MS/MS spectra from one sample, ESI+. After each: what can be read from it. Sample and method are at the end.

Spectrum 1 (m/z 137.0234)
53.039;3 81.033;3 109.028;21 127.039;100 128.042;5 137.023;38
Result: Composition C7H5O3+; not identified further. Observed at 0.3 min.

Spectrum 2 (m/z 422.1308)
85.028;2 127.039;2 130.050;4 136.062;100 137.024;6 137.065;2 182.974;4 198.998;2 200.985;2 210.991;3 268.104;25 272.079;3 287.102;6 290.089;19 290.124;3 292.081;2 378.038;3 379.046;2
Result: Ion formula probably C17H20N5O8+. Estimated probability 0.58. Observed at 0.4 min.
Peak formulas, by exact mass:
- 136.062: C5H6N5+
- 137.024: C7H5O3+
- 268.104: C10H14N5O4+ (loss of C7H6O4)
- 287.102: C15H15N2O4+ (loss of C2H5N3O4)
- 290.089: C12H12N5O4+ (loss of C5H8O4)

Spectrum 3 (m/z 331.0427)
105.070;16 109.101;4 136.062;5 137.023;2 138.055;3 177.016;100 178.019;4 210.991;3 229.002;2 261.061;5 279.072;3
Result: Ion formula probably C11H16KO9+. Another ion of the same compound would help confirm this. Estimated probability 0.51. Observed at 0.4 min.
Peak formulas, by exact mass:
- 105.070: C8H9+
- 177.016: C4H10KO5+ (loss of C7H6O4)
- 261.061: C10H13O8+ (loss of CH3KO)

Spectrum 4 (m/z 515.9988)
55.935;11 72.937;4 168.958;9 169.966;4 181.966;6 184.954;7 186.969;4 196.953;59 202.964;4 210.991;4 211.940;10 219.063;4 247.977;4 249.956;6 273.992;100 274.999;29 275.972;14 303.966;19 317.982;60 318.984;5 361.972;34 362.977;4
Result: Reads as inorganic or metal-containing ion. Estimated probability 0.80. Observed at 0.5 min.

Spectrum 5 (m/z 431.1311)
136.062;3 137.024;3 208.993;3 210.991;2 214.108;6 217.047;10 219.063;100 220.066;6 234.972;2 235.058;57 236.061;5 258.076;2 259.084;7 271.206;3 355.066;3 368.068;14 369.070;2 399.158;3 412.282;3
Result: Likely formula C20H24O9 ([M+Na]+, ion C20H24NaO9+). Estimated probability 0.80. Observed at 0.5 min.
Peak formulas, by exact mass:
- 217.047: C10H10NaO4+
- 219.063: C10H12NaO4+
- 235.058: C10H12NaO5+ (loss of C10H12O4)

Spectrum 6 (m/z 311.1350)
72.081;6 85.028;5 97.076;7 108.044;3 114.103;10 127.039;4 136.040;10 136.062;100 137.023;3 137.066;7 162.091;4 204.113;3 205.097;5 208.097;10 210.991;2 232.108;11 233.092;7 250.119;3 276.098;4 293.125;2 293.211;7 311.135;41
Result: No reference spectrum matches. Formula: undetermined. Fragments with one fitting formula: 136.062 C5H6N5+, 114.103 C5H12N3+, 97.076 C5H9N2+, 72.081 C4H10N+. Observed at 0.5 min.

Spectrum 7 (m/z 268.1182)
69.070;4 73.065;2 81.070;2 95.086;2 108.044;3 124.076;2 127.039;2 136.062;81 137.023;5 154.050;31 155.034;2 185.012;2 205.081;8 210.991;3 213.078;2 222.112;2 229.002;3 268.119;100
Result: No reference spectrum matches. Formula: undetermined. Fragments with one fitting formula: 154.050 C7H8NO3+, 136.062 C5H6N5+. Observed at 0.5 min.

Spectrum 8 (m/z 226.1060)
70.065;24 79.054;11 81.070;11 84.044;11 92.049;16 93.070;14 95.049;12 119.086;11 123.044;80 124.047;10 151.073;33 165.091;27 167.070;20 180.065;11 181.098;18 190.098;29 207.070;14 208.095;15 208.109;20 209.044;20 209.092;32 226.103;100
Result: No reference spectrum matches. Formula: undetermined. Losses from the precursor: H2O to 208.095, C2H6O to 180.065. Fragments with one fitting formula: 123.044 C7H7O2+, 119.086 C9H11+, 95.049 C6H7O+, 93.070 C7H9+, 92.049 C6H6N+, 84.044 C4H6NO+, 81.070 C6H9+, 79.054 C6H7+, 70.065 C4H8N+. Observed at 0.5 min.

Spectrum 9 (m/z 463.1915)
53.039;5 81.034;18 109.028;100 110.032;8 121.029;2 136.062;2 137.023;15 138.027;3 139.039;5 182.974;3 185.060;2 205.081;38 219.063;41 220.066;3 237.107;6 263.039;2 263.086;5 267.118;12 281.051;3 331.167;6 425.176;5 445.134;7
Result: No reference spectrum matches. Formula: undetermined. Fragments with one fitting formula: 139.039 C7H7O3+, 109.028 C6H5O2+, 81.034 C5H5O+, 53.039 C4H5+. Observed at 0.6 min.

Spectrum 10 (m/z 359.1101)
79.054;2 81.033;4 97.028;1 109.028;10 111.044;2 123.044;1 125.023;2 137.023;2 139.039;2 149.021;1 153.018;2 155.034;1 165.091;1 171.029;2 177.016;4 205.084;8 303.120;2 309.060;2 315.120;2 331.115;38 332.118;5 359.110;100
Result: Likely formula C17H20O7 ([M+Na]+, ion C17H20NaO7+). Estimated probability 0.75. Observed at 0.7 min.
Peak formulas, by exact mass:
- 79.054: C6H7+
- 81.033: C5H5O+
- 109.028: C6H5O2+
- 111.044: C6H7O2+
- 125.023: C6H5O3+
- 137.023: C7H5O3+
- 139.039: C7H7O3+
- 153.018: C7H5O4+
- 171.029: C7H7O5+ (loss of C10H13NaO2)
- 177.016: C7H6NaO4+ (loss of C10H14O3)
- 205.084: C10H14NaO3+ (loss of C7H6O4)
- 303.120: C15H20NaO5+ (loss of C2O2)
- 315.120: C16H20NaO5+ (loss of CO2)
- 331.115: C16H20NaO6+ (loss of CO)
- 359.110: C17H20NaO7+ precursor

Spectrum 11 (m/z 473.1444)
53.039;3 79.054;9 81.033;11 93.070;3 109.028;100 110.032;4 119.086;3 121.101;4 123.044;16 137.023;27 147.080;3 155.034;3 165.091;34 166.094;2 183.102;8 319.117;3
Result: Ion formula probably C24H25O10+. Estimated probability 0.63. Observed at 0.7 min.
Peak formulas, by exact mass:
- 79.054: C6H7+
- 81.033: C5H5O+
- 109.028: C6H5O2+
- 123.044: C7H7O2+
- 137.023: C7H5O3+
- 165.091: C10H13O2+
- 183.102: C10H15O3+

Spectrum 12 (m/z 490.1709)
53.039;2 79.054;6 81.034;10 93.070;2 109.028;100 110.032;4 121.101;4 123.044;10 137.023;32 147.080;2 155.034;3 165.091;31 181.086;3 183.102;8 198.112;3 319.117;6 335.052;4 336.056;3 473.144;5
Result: Likely formula C24H24O10 ([M+NH4]+, ion C24H28NO10+). Estimated probability 0.84. Observed at 0.7 min.
Peak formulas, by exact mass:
- 79.054: C6H7+
- 81.034: C5H5O+
- 109.028: C6H5O2+
- 123.044: C7H7O2+
- 137.023: C7H5O3+
- 165.091: C10H13O2+
- 183.102: C10H15O3+
- 319.117: C17H19O6+ (loss of C7H9NO4)
- 473.144: C24H25O10+ (loss of NH3)

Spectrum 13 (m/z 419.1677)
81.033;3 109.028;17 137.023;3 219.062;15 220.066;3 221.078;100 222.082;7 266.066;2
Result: Ion formula probably C20H28NaO8+. Estimated probability 0.78. Observed at 0.7 min.
Peak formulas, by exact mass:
- 109.028: C6H5O2+
- 219.062: C10H12NaO4+
- 221.078: C10H14NaO4+ (loss of C10H14O4)

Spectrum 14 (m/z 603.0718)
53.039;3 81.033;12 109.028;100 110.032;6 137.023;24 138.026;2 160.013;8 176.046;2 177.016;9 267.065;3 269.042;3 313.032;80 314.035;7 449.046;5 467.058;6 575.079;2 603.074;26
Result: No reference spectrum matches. Formula: undetermined. Fragments with one fitting formula: 109.028 C6H5O2+, 81.033 C5H5O+. Observed at 0.7 min.

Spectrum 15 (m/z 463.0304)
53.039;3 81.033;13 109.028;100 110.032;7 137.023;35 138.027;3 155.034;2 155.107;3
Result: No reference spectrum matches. Formula: undetermined. Fragments with one fitting formula: 109.028 C6H5O2+, 81.033 C5H5O+. Observed at 0.7 min.

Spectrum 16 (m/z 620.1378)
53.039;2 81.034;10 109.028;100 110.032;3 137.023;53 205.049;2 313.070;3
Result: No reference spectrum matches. Formula: undetermined. Fragments with one fitting formula: 109.028 C6H5O2+, 81.034 C5H5O+. Observed at 0.7 min.

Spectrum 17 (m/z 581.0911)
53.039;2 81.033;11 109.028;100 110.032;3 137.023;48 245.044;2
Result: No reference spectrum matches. Formula: undetermined. Fragments with one fitting formula: 109.028 C6H5O2+, 81.033 C5H5O+. Observed at 0.7 min.

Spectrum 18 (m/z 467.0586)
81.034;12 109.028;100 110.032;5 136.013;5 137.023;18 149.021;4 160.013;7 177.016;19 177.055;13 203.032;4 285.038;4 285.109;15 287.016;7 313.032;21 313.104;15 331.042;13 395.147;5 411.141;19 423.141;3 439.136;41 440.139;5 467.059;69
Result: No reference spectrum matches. Formula: undetermined. Fragments with one fitting formula: 109.028 C6H5O2+, 81.034 C5H5O+. Observed at 0.7 min.

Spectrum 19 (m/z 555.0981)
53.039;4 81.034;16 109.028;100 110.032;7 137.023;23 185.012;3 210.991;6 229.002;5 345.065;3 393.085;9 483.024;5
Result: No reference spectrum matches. Formula: undetermined. Fragments with one fitting formula: 109.028 C6H5O2+, 81.034 C5H5O+. Observed at 0.7 min.

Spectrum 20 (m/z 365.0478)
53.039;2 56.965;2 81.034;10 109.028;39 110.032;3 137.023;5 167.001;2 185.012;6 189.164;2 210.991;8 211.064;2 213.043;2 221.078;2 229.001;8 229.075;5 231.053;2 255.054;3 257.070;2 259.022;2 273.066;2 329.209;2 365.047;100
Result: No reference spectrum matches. Formula: undetermined. Fragments with one fitting formula: 109.028 C6H5O2+, 81.034 C5H5O+. Observed at 0.8 min.

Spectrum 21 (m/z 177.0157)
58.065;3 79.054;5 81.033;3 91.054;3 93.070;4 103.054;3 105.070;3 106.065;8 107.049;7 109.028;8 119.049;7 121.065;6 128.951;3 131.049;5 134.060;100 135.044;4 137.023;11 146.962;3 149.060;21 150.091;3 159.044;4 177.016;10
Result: Ion formula probably C7H6NaO4+. Much of the strong signal is not assigned to this ion. Observed at 0.8 min.

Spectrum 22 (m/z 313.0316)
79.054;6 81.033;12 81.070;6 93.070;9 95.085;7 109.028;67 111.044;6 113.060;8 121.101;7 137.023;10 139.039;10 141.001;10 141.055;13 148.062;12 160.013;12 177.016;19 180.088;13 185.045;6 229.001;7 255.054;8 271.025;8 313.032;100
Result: Likely formula C14H10O7 ([M+Na]+, ion C14H10NaO7+). This scan alone may not settle the call. Estimated probability 0.73. Observed at 0.8 min.
Peak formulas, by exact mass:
- 79.054: C6H7+
- 81.033: C5H5O+
- 109.028: C6H5O2+
- 111.044: C6H7O2+
- 137.023: C7H5O3+ (loss of C7H5NaO4)
- 139.039: C7H7O3+ (loss of C7H3NaO4)
- 160.013: C7H5NaO3+•
- 177.016: C7H6NaO4+ (loss of C7H4O3)
- 313.032: C14H10NaO7+ precursor

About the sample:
Sample origin: Alternaria
Mass spectrometer: Q Exactive
Study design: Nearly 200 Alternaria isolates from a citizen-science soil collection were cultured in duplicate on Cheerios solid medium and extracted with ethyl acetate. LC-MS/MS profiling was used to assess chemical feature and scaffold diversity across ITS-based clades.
Extract: ethyl acetate
Time: 3 weeks
Method: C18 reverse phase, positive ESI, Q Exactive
Material: fungal culture extract
Title: Chemical and Genetic Fungal Diversity
Tags: LCMS, ALTERNARIA
